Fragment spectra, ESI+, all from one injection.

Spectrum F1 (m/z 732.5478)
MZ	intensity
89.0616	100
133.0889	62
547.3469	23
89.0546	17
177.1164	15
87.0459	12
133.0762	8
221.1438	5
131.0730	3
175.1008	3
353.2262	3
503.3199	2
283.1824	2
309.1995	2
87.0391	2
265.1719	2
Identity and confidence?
Ion formula probably C36H78NO13+. A better scan would help confirm this. Much of the strong signal is not assigned to this ion. Eluted at 12.1 min.

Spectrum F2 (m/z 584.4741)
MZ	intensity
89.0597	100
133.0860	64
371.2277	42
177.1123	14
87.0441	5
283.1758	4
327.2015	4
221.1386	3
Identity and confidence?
Tentatively CCCCCCCCCCCCCCOCCOCCOCCOCCOCCOCCOCCOCCO or a related isomer (C30H62O9, [M+NH4]+). Likely class: Organooxygen compounds. Eluted at 12.1 min.
Structure candidates for C30H62O9 [M+NH4]+, most likely first: CCCCCCCCCCCCCCOCCOCCOCCOCCOCCOCCOCCOCCO: 0.60; not listed: 0.40
Peak formulas, by exact mass: 87.0441: C4H7O2+; 89.0597: C4H9O2+; 283.1758: C12H27O7+; 327.2015: C14H31O8+; 371.2277: C16H35O9+

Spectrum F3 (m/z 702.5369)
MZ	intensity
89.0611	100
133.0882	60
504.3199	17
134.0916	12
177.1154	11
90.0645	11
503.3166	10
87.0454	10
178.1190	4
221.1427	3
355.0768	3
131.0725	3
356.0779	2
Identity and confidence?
Ion formula probably C35H76NO12+. Eluted at 12.1 min.

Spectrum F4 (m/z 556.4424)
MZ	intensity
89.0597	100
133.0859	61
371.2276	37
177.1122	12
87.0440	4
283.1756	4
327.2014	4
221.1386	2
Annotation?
Likely Octaethylene glycol monododecyl ether, CCCCCCCCCCCCOCCOCCOCCOCCOCCOCCOCCOCCO or a close isomer (C28H58O9, [M+NH4]+). Likely class: Organooxygen compounds. Eluted at 12.1 min.
Structure candidates for C28H58O9 [M+NH4]+, most likely first: Octaethylene glycol monododecyl ether, CCCCCCCCCCCCOCCOCCOCCOCCOCCOCCOCCOCCO: 0.71; not listed: 0.29
Peak formulas, by exact mass: 87.0440: C4H7O2+; 89.0597: C4H9O2+; 283.1756: C12H27O7+; 371.2276: C16H35O9+

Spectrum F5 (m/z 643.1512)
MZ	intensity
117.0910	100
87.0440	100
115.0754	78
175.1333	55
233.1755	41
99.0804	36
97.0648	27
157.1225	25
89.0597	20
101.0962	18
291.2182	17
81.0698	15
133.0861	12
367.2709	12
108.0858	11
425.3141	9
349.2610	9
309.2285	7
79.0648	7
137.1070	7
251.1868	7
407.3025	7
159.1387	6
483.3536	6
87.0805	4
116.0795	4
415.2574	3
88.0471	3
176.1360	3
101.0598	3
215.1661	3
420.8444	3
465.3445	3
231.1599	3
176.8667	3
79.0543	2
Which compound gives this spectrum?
Fragments with one fitting formula: 157.1225 C9H17O2+, 137.1070 C8H13N2+, 117.0910 C6H13O2+, 115.0754 C6H11O2+, 101.0962 C6H13O+, 99.0804 C6H11O+, 97.0648 C6H9O+, 89.0597 C4H9O2+, 87.0440 C4H7O2+, 81.0698 C6H9+. No formula scored well. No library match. Eluted at 12.1 min.

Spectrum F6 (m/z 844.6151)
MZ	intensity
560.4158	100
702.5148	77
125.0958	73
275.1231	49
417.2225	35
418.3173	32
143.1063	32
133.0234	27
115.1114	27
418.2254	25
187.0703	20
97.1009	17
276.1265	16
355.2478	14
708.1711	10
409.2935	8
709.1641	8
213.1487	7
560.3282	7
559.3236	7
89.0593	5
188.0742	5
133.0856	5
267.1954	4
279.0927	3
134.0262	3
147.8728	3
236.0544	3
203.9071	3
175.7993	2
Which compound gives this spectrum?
Fragments with one fitting formula: 143.1063 C8H15O2+, 125.0958 C8H13O+, 115.1114 C7H15O+, 97.1009 C7H13+, 89.0593 C4H9O2+. No formula scored well. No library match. Eluted at 12.1 min.

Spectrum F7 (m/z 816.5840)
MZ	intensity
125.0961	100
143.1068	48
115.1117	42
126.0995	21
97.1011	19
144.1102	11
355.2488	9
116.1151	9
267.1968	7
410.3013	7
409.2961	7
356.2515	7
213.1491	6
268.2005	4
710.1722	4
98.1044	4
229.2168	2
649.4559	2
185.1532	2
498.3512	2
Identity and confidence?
Fragments with one fitting formula: 143.1068 C8H15O2+, 125.0961 C8H13O+, 115.1117 C7H15O+, 97.1011 C7H13+. No formula scored well. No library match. Eluted at 12.1 min.

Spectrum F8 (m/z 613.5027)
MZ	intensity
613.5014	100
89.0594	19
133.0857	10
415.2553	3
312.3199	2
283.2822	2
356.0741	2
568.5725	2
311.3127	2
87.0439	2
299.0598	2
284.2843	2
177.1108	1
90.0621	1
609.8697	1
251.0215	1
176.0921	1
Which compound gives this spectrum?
Fragments with one fitting formula: 89.0594 C4H9O2+, 87.0439 C4H7O2+. No formula scored well. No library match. Eluted at 12.1 min.

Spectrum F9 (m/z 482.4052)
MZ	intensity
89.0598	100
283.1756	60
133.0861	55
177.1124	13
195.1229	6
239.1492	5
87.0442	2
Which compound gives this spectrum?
C25H56NO7+; most likely C25H52O7 as [M+NH4]+. No structure assigned. Likely class: Organooxygen compounds. Eluted at 12.1 min.
Structure candidates for C25H52O7 [M+NH4]+, most likely first: CCCCCCCCCCCCCOCCOCCOCCOCCOCCOCCO: 0.27; CCCCCCCCCCCC(C)OCCOCCOCCOCCOCCOCCO (in silico): 0.08; not listed: 0.65
Peak formulas, by exact mass: 195.1229: C8H19O5+; 239.1492: C10H23O6+; 283.1756: C12H27O7+

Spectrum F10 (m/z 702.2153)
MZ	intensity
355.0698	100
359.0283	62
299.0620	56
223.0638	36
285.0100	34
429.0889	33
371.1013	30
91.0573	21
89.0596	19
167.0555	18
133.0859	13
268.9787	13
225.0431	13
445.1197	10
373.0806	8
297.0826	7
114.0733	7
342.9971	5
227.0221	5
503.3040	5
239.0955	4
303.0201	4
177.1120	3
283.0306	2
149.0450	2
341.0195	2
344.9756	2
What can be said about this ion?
Reads as siloxane background ion. Eluted at 12.1 min.

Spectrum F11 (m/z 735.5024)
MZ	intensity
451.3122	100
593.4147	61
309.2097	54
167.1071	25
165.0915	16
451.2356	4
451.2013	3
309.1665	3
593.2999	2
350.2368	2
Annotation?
Fragments with one fitting formula: 167.1071 C10H15O2+, 165.0915 C10H13O2+. No formula scored well. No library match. Eluted at 12.2 min.

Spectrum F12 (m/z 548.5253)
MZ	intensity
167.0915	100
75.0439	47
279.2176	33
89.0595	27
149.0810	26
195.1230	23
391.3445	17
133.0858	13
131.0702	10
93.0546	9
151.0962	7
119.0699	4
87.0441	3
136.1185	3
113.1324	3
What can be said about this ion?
Fragments with one fitting formula: 167.0915 C6H15O5+, 149.0810 C6H13O4+, 131.0702 C6H11O3+, 93.0546 C3H9O3+, 89.0595 C4H9O2+, 75.0439 C3H7O2+. No formula scored well. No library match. Eluted at 12.2 min.

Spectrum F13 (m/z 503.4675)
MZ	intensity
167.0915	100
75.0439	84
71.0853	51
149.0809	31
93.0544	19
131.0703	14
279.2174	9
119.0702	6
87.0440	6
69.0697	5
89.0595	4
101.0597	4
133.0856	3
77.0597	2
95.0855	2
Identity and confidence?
Ranked ion formulas (unconfirmed): C30H63O5+, score 0.76. The first would be C30H62O5 as [M+H]+. If C30H63O5+: main product ions: 279.2174 C14H31O5+, 167.0915 C6H15O5+, 149.0809 C6H13O4+, 131.0703 C6H11O3+, 119.0702 C5H11O3+, 93.0544 C3H9O3+, 87.0440 C4H7O2+, 75.0439 C3H7O2+, 71.0853 C5H11+, 69.0697 C5H9+. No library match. Eluted at 12.2 min.

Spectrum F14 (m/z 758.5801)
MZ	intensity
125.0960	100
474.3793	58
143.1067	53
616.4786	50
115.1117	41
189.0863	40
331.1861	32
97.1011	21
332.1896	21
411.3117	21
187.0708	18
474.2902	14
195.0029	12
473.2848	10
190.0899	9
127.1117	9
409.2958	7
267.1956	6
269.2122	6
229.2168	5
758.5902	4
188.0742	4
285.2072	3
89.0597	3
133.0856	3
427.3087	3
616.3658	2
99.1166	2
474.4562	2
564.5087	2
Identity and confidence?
Fragments with one fitting formula: 143.1067 C8H15O2+, 127.1117 C8H15O+, 125.0960 C8H13O+, 115.1117 C7H15O+, 97.1011 C7H13+. No formula scored well. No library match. Eluted at 12.2 min.

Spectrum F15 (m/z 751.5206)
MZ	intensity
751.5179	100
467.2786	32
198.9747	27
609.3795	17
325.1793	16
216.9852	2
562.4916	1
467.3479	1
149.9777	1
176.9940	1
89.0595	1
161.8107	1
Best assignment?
Ion formula probably C37H76NaO13+. This ion alone may not settle the call. Eluted at 12.2 min.

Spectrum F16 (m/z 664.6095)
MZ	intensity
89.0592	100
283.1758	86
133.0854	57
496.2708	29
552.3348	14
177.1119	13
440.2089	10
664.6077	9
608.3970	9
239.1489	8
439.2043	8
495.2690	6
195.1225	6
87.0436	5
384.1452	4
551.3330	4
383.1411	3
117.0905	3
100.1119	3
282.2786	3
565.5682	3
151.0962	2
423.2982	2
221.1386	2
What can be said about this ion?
Ion formula probably C38H82NO7+. Eluted at 12.2 min.
Structure candidates for C38H78O7 [M+NH4]+, most likely first: CCCCCCCCCCCCCOCCOCCOCCOCCOCCOCCOCCCCCCCCCCCCC: 0.13; CCCCCCCCCCCCCCCCCCCCCCCCCCOCCOCCOCCOCCOCCOCCO (in silico): 0.06; not listed: 0.81
Peak formulas, by exact mass: 87.0436: C4H7O2+; 195.1225: C8H19O5+; 239.1489: C10H23O6+; 283.1758: C12H27O7+; 664.6077: precursor

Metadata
MS platform: Orbitrap ID-X
Run type: blank
Method: Orbitrap ID-X LC-MS/MS
Title: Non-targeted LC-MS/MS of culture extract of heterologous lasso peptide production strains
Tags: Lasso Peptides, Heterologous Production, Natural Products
